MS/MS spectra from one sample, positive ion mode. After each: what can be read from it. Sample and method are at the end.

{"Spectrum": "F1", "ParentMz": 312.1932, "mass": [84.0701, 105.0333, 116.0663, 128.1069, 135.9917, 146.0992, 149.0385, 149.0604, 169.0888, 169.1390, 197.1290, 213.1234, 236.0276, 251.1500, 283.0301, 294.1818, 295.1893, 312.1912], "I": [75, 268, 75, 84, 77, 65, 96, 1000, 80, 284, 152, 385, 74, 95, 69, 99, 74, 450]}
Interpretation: [M+H]+ of C15H25N3O4; a weak lead is Val-pro-pro, CC(C)C(N)C(=O)N1CCCC1C(=O)N1CCCC1C(=O)O or something close to it. A better scan would help confirm this. Elutes at 2.4 min.
Peak assignments: 312.1912 = precursor; 294.1818 = C15H24N3O3+ (loss of H2O); 213.1234 = C10H17N2O3+ (loss of C5H9NO); 197.1290 = C10H17N2O2+ (loss of C5H9NO2); 149.0604 = C9H9O2+ (loss of C6H17N3O2); 128.1069 = C7H14NO+ (loss of C8H12N2O3); 105.0333 = C7H5O+
Ranked candidates for C15H25N3O4 [M+H]+: Val-pro-pro, CC(C)C(N)C(=O)N1CCCC1C(=O)N1CCCC1C(=O)O (0.59); none of these (0.41)

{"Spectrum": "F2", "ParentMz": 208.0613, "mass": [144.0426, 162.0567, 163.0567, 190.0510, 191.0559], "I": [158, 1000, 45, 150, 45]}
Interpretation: Best ion formula, uncertain: C10H10NO4+. A better scan would help confirm this. Elutes at 2.4 min.

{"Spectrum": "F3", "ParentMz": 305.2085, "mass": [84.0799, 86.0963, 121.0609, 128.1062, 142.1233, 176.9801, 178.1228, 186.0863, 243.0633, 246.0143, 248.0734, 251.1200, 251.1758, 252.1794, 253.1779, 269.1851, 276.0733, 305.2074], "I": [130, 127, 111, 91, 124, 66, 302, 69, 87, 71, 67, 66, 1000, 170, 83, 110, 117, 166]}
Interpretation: Formula candidates: C14H29N2O5+ (score 0.54, explains 41%). Top candidate: [M+H]+ of C14H28N2O5. If C14H29N2O5+: fragment formulas: 251.1758 C14H23N2O2+, 178.1228 C11H16NO+, 142.1233 C8H16NO+, 121.0609 C3H9N2O3+, 86.0963 C5H12N+. Precursor loses 3 H2O to 251.1758. Elutes at 2.4 min.

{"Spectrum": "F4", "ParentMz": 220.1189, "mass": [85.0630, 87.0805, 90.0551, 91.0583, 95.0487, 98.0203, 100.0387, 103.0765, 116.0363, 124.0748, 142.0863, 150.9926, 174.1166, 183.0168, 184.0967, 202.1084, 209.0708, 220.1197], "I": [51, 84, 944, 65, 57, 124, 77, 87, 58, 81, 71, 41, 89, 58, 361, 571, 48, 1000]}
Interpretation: Likely pantothenic acid, CC(C)(CO)C(O)C(=O)NCCC(=O)O (C9H17NO5, [M+H]+). A better scan would help confirm this. Elutes at 2.4 min.
Peak assignments: 220.1197 = precursor; 202.1084 = C9H16NO4+ (loss of H2O); 184.0967 = C9H14NO3+ (loss of 2 H2O); 142.0863 = C7H12NO2+ (loss of C2H6O3); 103.0765 = C5H11O2+ (piece *C(O)C(C)(C)CO); 100.0387 = C4H6NO2+ (loss of C5H12O3); 95.0487 = C6H7O+ (loss of C3H11NO4); 90.0551 = C3H8NO2+ (loss of C6H10O3); 87.0805 = C5H11O+ (loss of C4H7NO4)
Ranked candidates for C9H17NO5 [M+H]+: pantothenic acid, CC(C)(CO)C(O)C(=O)NCCC(=O)O (0.87); none of these (0.13)

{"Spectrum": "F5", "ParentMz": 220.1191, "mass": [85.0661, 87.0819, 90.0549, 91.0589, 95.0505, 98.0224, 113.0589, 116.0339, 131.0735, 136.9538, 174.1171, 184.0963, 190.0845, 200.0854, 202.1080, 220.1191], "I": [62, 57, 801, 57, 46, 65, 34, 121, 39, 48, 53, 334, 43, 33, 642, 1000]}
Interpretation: Likely pantothenic acid, CC(C)(CO)C(O)C(=O)NCCC(=O)O (C9H17NO5, [M+H]+). Class: Organooxygen compounds. A better scan would help confirm this. Elutes at 2.4 min.
Peak assignments: 220.1191 = precursor; 202.1080 = C9H16NO4+ (loss of H2O); 116.0339 = C4H6NO3+ (piece *C(=O)NCCC(=O)O); 90.0549 = C3H8NO2+ (loss of C6H10O3)
Ranked candidates for C9H17NO5 [M+H]+: pantothenic acid, CC(C)(CO)C(O)C(=O)NCCC(=O)O (0.86); none of these (0.14)

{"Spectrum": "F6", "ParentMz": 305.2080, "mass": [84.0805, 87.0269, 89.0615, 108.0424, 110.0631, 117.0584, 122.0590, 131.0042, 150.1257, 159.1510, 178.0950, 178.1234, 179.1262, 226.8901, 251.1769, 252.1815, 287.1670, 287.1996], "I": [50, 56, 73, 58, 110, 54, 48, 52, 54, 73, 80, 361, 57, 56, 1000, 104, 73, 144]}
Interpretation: Best ion formula, uncertain: C14H29N2O5+. This spectrum alone may not be enough to confirm it. Elutes at 2.4 min.
Peak assignments: 251.1769 = C14H23N2O2+ (loss of 3 H2O); 178.1234 = C11H16NO+ (loss of C3H13NO4); 84.0805 = C5H10N+

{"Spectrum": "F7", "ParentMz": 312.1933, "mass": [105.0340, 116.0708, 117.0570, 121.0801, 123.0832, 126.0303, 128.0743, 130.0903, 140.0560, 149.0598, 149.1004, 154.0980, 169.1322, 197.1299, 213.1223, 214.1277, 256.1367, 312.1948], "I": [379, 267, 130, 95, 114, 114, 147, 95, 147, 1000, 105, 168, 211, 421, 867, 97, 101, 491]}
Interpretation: [M+H]+ of C15H25N3O4; a weak lead is Val-pro-pro, CC(C)C(N)C(=O)N1CCCC1C(=O)N1CCCC1C(=O)O or something close to it. Elutes at 2.4 min.
Peak assignments: 312.1948 = precursor; 197.1299 = C10H17N2O2+ (loss of C5H9NO2); 154.0980 = C7H12N3O+ (loss of C8H14O3); 149.0598 = C9H9O2+ (loss of C6H17N3O2); 126.0303 = C4H4N3O2+ (loss of C11H22O2); 117.0570 = C8H7N+•; 116.0708 = C5H10NO2+ (loss of C10H16N2O2); 105.0340 = C7H5O+
Ranked candidates for C15H25N3O4 [M+H]+: Val-pro-pro, CC(C)C(N)C(=O)N1CCCC1C(=O)N1CCCC1C(=O)O (0.63); none of these (0.37)

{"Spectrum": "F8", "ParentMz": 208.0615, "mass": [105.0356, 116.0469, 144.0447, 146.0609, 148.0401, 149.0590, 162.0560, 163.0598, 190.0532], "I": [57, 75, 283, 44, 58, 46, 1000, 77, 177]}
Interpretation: Best ion formula, uncertain: C10H10NO4+. A better scan would help confirm this. Elutes at 2.4 min.
Peak assignments: 162.0560 = C9H8NO2+ (loss of CH2O2); 148.0401 = C8H6NO2+ (loss of C2H4O2); 146.0609 = C9H8NO+ (loss of CH2O3); 144.0447 = C9H6NO+ (loss of CH2O2 + H2O)

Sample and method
Source: Homo sapiens
Instrument: maXis
Clinical group: rotavirus vaccine responder
Treatment: antibiotic use: Never
Extract: 90% ethanol
Cesarean delivery: Yes
Material: stool
Project: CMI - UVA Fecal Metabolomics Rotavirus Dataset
Keywords: CMI, GNPS, Fecal, Metabolomics
